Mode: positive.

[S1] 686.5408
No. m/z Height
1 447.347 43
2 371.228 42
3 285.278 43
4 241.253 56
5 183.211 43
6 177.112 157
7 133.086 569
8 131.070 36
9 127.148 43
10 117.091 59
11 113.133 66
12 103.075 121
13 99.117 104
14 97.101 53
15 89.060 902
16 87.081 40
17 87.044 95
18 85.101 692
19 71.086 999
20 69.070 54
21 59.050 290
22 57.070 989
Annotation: [M+NH4]+ of C35H72O11; a weak lead is CCCCCCCCCCCCCCCOCCOCCOCCOCCOCCOCCOCCOCCOCCOCCO or something close to it. tR 5.8 min.
Peak formulas, by exact mass: 371.228: C16H35O9+; 285.278: C18H37O2+; 241.253: C16H33O+; 183.211: C13H27+; 177.112: C8H17O4+; 133.086: C6H13O3+; 127.148: C9H19+; 117.091: C6H13O2+; 113.133: C8H17+; 103.075: C5H11O2+; 99.117: C7H15+; 97.101: C7H13+; 89.060: C4H9O2+; 87.044: C4H7O2+; 85.101: C6H13+; 71.086: C5H11+; 69.070: C5H9+; 59.050: C3H7O+; 57.070: C4H9+
Ranked candidates for C35H72O11 [M+NH4]+: CCCCCCCCCCCCCCCOCCOCCOCCOCCOCCOCCOCCOCCOCCOCCO 40%; not listed 60%

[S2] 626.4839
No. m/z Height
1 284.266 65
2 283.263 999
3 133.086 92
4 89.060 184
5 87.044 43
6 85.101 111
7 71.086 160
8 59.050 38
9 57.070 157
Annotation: Likely CCCCCCCCCCCCCCCC(=O)OCCOCCOCCOCCOCCOCCOCCOCCO or a close isomer (C32H64O10, [M+NH4]+). tR 5.8 min.
Peak formulas, by exact mass: 283.263: C18H35O2+; 133.086: C6H13O3+; 89.060: C4H9O2+; 87.044: C4H7O2+; 85.101: C6H13+; 71.086: C5H11+; 57.070: C4H9+
Ranked candidates for C32H64O10 [M+NH4]+: CCCCCCCCCCCCCCCC(=O)OCCOCCOCCOCCOCCOCCOCCOCCO 76%; not listed 24%

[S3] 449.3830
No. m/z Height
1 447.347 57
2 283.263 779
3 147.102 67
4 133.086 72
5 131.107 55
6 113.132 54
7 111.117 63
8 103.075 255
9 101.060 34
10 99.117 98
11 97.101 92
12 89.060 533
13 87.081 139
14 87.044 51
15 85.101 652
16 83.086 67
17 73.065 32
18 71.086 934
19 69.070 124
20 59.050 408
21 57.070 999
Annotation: Low-mass fragments fit 147.102 C7H15O3+, 131.107 C7H15O2+, 113.132 C8H17+, 111.117 C8H15+, 103.075 C5H11O2+, 99.117 C7H15+, 97.101 C7H13+, 89.060 C4H9O2+, 87.081 C5H11O+, 87.044 C4H7O2+, 85.101 C6H13+, 83.086 C6H11+, 71.086 C5H11+, 69.070 C5H9+, 59.050 C3H7O+, 57.070 C4H9+. Tentative formulas, best first: C25H53O6+, score 0.45. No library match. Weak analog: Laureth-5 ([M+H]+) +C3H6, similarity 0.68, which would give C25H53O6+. tR 5.8 min.

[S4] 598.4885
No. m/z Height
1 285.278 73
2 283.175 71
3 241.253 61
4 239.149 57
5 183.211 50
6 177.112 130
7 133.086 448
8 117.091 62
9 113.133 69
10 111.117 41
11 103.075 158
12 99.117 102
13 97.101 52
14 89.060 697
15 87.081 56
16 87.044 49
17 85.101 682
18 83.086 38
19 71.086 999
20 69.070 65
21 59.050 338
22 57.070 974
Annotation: [M+NH4]+ of C31H64O9; a weak lead is CCCCCCCCCCCCCCCOCCOCCOCCOCCOCCOCCOCCOCCO or something close to it. tR 5.8 min.
Peak formulas, by exact mass: 285.278: C18H37O2+; 283.175: C12H27O7+; 241.253: C16H33O+; 239.149: C10H23O6+; 183.211: C13H27+; 117.091: C6H13O2+; 113.133: C8H17+; 111.117: C8H15+; 103.075: C5H11O2+; 99.117: C7H15+; 97.101: C7H13+; 87.081: C5H11O+; 87.044: C4H7O2+; 85.101: C6H13+; 71.086: C5H11+; 69.070: C5H9+; 59.050: C3H7O+; 57.070: C4H9+
Ranked candidates for C31H64O9 [M+NH4]+: CCCCCCCCCCCCCCCOCCOCCOCCOCCOCCOCCOCCOCCO 61%; not listed 39%

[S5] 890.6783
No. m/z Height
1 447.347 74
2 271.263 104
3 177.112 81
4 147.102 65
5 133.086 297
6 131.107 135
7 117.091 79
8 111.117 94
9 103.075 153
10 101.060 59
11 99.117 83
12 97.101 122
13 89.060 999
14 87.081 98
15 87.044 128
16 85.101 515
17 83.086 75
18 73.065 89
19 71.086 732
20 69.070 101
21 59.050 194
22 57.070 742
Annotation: [M+NH4]+ of C45H92O15; a weak lead is CCCCCCCCCCCCCCCCCOCCOCCOCCOCCOCCOCCOCCOCCOCCOCCOCCOCCOCCOCCO or something close to it. Likely class: Organooxygen compounds. tR 5.8 min.
Peak formulas, by exact mass: 447.347: C28H47O4+; 271.263: C17H35O2+; 177.112: C8H17O4+; 147.102: C7H15O3+; 133.086: C6H13O3+; 131.107: C7H15O2+; 117.091: C6H13O2+; 111.117: C8H15+; 103.075: C5H11O2+; 101.060: C5H9O2+; 99.117: C7H15+; 97.101: C7H13+; 89.060: C4H9O2+; 87.081: C5H11O+; 87.044: C4H7O2+; 85.101: C6H13+; 83.086: C6H11+; 73.065: C4H9O+; 71.086: C5H11+; 69.070: C5H9+; 59.050: C3H7O+; 57.070: C4H9+

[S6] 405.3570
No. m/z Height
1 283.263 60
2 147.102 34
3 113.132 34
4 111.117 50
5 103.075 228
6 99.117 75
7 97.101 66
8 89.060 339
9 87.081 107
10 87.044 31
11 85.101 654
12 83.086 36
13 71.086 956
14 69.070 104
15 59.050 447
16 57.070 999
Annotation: Likely formula C23H48O5 ([M+H]+, ion C23H49O5+). tR 5.8 min.
Peak formulas, by exact mass: 111.117: C8H15+; 103.075: C5H11O2+; 99.117: C7H15+; 97.101: C7H13+; 87.081: C5H11O+; 85.101: C6H13+; 71.086: C5H11+; 69.070: C5H9+; 59.050: C3H7O+; 57.070: C4H9+

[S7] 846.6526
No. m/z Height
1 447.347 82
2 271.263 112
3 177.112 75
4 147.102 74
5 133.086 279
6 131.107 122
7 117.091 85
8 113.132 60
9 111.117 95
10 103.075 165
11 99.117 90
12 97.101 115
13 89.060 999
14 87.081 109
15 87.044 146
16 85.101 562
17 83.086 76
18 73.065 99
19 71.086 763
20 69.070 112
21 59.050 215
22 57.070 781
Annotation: Likely formula C43H88O14 ([M+NH4]+, ion C43H92NO14+). tR 5.8 min.
Peak formulas, by exact mass: 447.347: C28H47O4+; 271.263: C17H35O2+; 177.112: C8H17O4+; 147.102: C7H15O3+; 133.086: C6H13O3+; 131.107: C7H15O2+; 117.091: C6H13O2+; 113.132: C8H17+; 111.117: C8H15+; 103.075: C5H11O2+; 99.117: C7H15+; 97.101: C7H13+; 89.060: C4H9O2+; 87.081: C5H11O+; 87.044: C4H7O2+; 85.101: C6H13+; 83.086: C6H11+; 73.065: C4H9O+; 71.086: C5H11+; 69.070: C5H9+; 59.050: C3H7O+; 57.070: C4H9+

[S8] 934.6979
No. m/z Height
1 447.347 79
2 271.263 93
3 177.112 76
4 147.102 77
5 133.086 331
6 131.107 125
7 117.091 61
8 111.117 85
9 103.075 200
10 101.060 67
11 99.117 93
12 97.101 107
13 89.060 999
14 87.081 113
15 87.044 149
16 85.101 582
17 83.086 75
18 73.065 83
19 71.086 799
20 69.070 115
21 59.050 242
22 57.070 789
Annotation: Likely formula C47H96O16 ([M+NH4]+, ion C47H100NO16+). tR 5.8 min.
Peak formulas, by exact mass: 447.347: C28H47O4+; 271.263: C17H35O2+; 177.112: C8H17O4+; 147.102: C7H15O3+; 133.086: C6H13O3+; 131.107: C7H15O2+; 117.091: C6H13O2+; 111.117: C8H15+; 103.075: C5H11O2+; 101.060: C5H9O2+; 99.117: C7H15+; 97.101: C7H13+; 89.060: C4H9O2+; 87.081: C5H11O+; 87.044: C4H7O2+; 85.101: C6H13+; 83.086: C6H11+; 73.065: C4H9O+; 71.086: C5H11+; 69.070: C5H9+; 59.050: C3H7O+; 57.070: C4H9+

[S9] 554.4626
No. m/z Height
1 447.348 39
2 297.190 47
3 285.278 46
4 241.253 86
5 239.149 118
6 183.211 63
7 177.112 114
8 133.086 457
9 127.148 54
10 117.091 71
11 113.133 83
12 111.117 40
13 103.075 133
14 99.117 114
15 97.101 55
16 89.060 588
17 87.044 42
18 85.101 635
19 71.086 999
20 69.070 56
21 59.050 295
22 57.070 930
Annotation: [M+NH4]+ of C29H60O8; a weak lead is CCCCCCCCCCCCCCCOCCOCCOCCOCCOCCOCCOCCO or something close to it. Likely class: Organooxygen compounds. tR 5.8 min.
Peak formulas, by exact mass: 297.190: C13H29O7+; 285.278: C18H37O2+; 241.253: C16H33O+; 239.149: C10H23O6+; 183.211: C13H27+; 127.148: C9H19+; 117.091: C6H13O2+; 113.133: C8H17+; 103.075: C5H11O2+; 99.117: C7H15+; 97.101: C7H13+; 87.044: C4H7O2+; 85.101: C6H13+; 71.086: C5H11+; 69.070: C5H9+; 59.050: C3H7O+; 57.070: C4H9+
Ranked candidates for C29H60O8 [M+NH4]+: CCCCCCCCCCCCCCCOCCOCCOCCOCCOCCOCCOCCO 61%; not listed 39%

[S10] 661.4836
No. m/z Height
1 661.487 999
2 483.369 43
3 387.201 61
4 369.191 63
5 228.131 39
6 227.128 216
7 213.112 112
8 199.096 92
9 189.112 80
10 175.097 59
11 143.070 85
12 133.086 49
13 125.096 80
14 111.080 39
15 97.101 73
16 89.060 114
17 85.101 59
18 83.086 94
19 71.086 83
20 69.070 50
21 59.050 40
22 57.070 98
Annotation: Likely formula C34H70O10 ([M+Na]+, ion C34H70NaO10+). Another ion of the same compound would help confirm this. tR 5.8 min.
Peak formulas, by exact mass: 661.487: C34H70NaO10+ precursor; 227.128: C12H19O4+; 213.112: C11H17O4+; 199.096: C10H15O4+; 189.112: C9H17O4+; 175.097: C8H15O4+; 143.070: C7H11O3+; 111.080: C7H11O+; 97.101: C7H13+; 85.101: C6H13+; 83.086: C6H11+; 71.086: C5H11+; 69.070: C5H9+; 59.050: C3H7O+; 57.070: C4H9+

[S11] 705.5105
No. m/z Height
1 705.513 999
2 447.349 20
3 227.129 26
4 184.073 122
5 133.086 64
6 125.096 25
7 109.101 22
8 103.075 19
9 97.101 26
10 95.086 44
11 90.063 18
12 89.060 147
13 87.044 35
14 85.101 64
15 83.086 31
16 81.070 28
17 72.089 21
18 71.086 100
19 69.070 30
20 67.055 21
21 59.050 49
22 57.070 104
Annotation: Low-mass fragments fit 133.086 C6H13O3+, 109.101 C8H13+, 103.075 C5H11O2+, 97.101 C7H13+, 95.086 C7H11+, 89.060 C4H9O2+, 87.044 C4H7O2+, 85.101 C6H13+, 83.086 C6H11+, 81.070 C6H9+, 71.086 C5H11+, 69.070 C5H9+, 67.055 C5H7+, 59.050 C3H7O+, 57.070 C4H9+. No confident formula. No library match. tR 5.8 min.

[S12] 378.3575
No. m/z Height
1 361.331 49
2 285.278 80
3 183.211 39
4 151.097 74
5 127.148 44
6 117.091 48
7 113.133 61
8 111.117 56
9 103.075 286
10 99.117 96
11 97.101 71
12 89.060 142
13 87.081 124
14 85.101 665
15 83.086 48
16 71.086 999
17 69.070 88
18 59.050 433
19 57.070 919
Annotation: [M+NH4]+ of C21H44O4; a weak lead is 1-[1-(1-dodecoxypropan-2-yloxy)propan-2-yloxy]propan-2-ol, CCCCCCCCCCCCOCC(C)OCC(C)OCC(C)O or something close to it. Likely class: Organooxygen compounds. tR 5.8 min.
Peak formulas, by exact mass: 361.331: C21H45O4+; 285.278: C18H37O2+; 151.097: C6H15O4+; 127.148: C9H19+; 117.091: C6H13O2+; 113.133: C8H17+; 111.117: C8H15+; 103.075: C5H11O2+; 99.117: C7H15+; 97.101: C7H13+; 87.081: C5H11O+; 85.101: C6H13+; 83.086: C6H11+; 71.086: C5H11+; 69.070: C5H9+; 59.050: C3H7O+; 57.070: C4H9+
Ranked candidates for C21H44O4 [M+NH4]+: 1-[1-(1-dodecoxypropan-2-yloxy)propan-2-yloxy]propan-2-ol, CCCCCCCCCCCCOCC(C)OCC(C)OCC(C)O 68%; 2-[2-(2-dodecoxypropoxy)propoxy]propan-1-ol, CCCCCCCCCCCCOC(C)COC(C)COC(C)CO 8%; not listed 24%

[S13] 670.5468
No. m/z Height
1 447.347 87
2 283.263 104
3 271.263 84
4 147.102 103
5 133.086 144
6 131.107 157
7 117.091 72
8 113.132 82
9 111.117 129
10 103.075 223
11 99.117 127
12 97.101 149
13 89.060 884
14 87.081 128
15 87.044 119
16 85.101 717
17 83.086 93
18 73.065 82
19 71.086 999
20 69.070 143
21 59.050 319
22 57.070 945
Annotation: Likely formula C35H72O10 ([M+NH4]+, ion C35H76NO10+). A better scan would help confirm this. tR 5.8 min.
Peak formulas, by exact mass: 283.263: C18H35O2+; 271.263: C17H35O2+; 147.102: C7H15O3+; 131.107: C7H15O2+; 117.091: C6H13O2+; 113.132: C8H17+; 111.117: C8H15+; 103.075: C5H11O2+; 99.117: C7H15+; 97.101: C7H13+; 87.081: C5H11O+; 87.044: C4H7O2+; 85.101: C6H13+; 83.086: C6H11+; 73.065: C4H9O+; 71.086: C5H11+; 69.070: C5H9+; 59.050: C3H7O+; 57.070: C4H9+
Ranked candidates for C35H72O10 [M+NH4]+: CCCCCCCCCCCCOCC(C)OCC(C)OCC(C)OCC(C)OCC(C)OCCOCCOCCOCCO 44%; not listed 56%

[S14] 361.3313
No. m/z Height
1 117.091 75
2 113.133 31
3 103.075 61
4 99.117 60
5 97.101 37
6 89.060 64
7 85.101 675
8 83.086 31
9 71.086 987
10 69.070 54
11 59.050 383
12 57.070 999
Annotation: [M+H]+ of C21H44O4; a weak lead is 1-[1-(1-dodecoxypropan-2-yloxy)propan-2-yloxy]propan-2-ol, CCCCCCCCCCCCOCC(C)OCC(C)OCC(C)O or something close to it. tR 5.9 min.
Peak formulas, by exact mass: 117.091: C6H13O2+; 103.075: C5H11O2+; 99.117: C7H15+; 85.101: C6H13+; 71.086: C5H11+; 69.070: C5H9+; 59.050: C3H7O+; 57.070: C4H9+
Ranked candidates for C21H44O4 [M+H]+: 1-[1-(1-dodecoxypropan-2-yloxy)propan-2-yloxy]propan-2-ol, CCCCCCCCCCCCOCC(C)OCC(C)OCC(C)O 53%; 2-[2-(2-dodecoxypropoxy)propoxy]propan-1-ol, CCCCCCCCCCCCOC(C)COC(C)COC(C)CO 8%; not listed 39%

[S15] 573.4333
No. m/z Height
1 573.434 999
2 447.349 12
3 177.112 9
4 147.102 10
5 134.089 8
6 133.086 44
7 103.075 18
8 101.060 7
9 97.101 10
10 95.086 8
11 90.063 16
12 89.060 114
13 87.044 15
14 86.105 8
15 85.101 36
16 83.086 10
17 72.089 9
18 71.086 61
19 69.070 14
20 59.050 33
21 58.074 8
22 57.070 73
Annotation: Likely formula C30H62O8 ([M+Na]+, ion C30H62NaO8+). Another ion of the same compound would help confirm this. tR 5.9 min.
Peak formulas, by exact mass: 573.434: C30H62NaO8+ precursor; 147.102: C7H15O3+; 103.075: C5H11O2+; 101.060: C5H9O2+; 97.101: C7H13+; 95.086: C7H11+; 87.044: C4H7O2+; 85.101: C6H13+; 83.086: C6H11+; 71.086: C5H11+; 69.070: C5H9+; 59.050: C3H7O+; 57.070: C4H9+

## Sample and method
Sample origin: Homo sapiens
Instrument: Q Exactive
Run details: clinical group: healthy; extract: ethanol-water (9:1); method: C18 positive ESI, Q Exactive; material: anal region
Project: Amerindians UrbanizationGradient
Keywords: feces, urine, skin, urban
